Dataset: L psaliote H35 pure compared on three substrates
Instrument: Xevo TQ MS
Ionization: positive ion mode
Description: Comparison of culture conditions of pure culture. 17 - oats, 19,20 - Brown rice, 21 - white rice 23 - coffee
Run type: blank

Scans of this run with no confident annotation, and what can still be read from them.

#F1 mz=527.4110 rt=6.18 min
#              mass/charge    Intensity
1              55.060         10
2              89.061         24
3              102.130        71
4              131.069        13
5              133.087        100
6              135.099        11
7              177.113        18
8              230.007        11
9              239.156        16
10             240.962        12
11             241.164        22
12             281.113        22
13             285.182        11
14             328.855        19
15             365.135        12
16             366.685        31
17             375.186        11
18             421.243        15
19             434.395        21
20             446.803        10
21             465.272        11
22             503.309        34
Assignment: Best ion formula, uncertain: C34H55O4+. Some main peaks are unassigned, so the spectrum may be mixed.

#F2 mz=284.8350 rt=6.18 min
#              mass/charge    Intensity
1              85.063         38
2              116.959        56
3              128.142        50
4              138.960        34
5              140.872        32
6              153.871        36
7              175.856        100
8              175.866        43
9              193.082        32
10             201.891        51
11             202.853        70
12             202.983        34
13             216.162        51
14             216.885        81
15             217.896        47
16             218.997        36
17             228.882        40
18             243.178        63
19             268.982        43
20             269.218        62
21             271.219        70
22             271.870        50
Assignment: Likely inorganic or metal-containing ion.

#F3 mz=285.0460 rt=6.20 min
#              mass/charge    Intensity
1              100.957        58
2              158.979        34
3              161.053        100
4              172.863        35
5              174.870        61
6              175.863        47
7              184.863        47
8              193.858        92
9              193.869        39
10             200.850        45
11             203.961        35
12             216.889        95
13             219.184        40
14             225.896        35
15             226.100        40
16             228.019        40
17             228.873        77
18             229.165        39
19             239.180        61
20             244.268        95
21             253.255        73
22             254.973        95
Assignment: Likely inorganic or metal-containing ion.

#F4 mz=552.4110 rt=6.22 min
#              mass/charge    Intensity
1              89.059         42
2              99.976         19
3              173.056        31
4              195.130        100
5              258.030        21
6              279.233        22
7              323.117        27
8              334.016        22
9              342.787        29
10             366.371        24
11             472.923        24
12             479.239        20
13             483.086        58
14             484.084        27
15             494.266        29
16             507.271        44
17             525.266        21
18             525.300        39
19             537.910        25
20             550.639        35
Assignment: Unassigned.

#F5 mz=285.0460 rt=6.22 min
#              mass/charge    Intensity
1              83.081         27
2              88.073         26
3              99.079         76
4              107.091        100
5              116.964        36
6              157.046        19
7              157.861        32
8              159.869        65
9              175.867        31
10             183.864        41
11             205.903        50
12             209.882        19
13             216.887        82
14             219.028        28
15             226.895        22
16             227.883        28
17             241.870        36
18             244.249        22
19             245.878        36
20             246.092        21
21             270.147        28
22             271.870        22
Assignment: Likely inorganic or metal-containing ion.

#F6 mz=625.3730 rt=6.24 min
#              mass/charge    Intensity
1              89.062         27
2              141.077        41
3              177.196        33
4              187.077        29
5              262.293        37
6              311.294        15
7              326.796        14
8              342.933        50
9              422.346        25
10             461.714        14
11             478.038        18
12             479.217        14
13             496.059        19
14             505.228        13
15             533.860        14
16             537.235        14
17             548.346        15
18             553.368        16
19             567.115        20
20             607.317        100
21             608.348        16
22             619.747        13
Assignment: Losses from the precursor: NH3 to 608.348.

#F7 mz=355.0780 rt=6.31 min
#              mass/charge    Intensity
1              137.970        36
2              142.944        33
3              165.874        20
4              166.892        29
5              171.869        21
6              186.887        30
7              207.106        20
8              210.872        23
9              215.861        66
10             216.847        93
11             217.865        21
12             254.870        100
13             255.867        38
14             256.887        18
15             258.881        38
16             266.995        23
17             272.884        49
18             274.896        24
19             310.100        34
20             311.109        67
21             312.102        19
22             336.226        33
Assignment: Likely inorganic or metal-containing ion.

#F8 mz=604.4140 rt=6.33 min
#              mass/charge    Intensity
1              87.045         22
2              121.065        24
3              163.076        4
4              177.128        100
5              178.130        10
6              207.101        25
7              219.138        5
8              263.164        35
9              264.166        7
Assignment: No confident match or formula.
